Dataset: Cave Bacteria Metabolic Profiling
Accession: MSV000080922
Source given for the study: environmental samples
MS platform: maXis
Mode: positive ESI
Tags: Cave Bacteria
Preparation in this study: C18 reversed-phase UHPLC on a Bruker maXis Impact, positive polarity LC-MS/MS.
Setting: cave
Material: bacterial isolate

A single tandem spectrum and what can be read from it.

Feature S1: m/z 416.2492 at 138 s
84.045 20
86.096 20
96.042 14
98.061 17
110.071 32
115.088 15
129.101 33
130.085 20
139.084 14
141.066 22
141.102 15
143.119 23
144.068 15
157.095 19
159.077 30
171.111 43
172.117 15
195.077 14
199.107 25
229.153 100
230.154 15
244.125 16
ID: Fragments with one fitting formula: 115.088 C5H11N2O+, 86.096 C5H12N+, 84.045 C4H6NO+. Formula: undetermined. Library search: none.
